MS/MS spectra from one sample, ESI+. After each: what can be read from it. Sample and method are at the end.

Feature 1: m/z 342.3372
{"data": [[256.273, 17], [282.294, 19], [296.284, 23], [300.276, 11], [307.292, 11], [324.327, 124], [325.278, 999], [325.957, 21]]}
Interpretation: Tentative composition C21H44NO2+. Much of the strong signal is not assigned to this ion. It comes off at 42.3 min.

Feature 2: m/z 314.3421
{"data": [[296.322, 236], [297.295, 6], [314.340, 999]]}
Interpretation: Tentative composition C20H44NO+. This scan alone may not settle the call. It comes off at 42.4 min.

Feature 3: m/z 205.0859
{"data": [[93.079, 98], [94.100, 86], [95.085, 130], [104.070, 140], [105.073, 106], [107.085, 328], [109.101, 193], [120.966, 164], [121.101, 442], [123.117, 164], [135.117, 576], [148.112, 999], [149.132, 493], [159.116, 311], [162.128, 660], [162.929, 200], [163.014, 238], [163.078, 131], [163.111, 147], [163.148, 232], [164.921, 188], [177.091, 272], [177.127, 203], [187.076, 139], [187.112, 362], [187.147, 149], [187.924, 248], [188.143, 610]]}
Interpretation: Tentative composition C12H13O3+. The call may need more than this one scan. It comes off at 42.5 min.

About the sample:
Source: Homo sapiens
Instrument: LTQ Orbitrap Velos
Run details: material: primary human airway epithelial cells; treatment: mock infection; time: 36 h; extract: MPLEx chloroform/methanol, organic phase; method: lipidomics, positive mode, LTQ Orbitrap Velos, HSS T3 column
Data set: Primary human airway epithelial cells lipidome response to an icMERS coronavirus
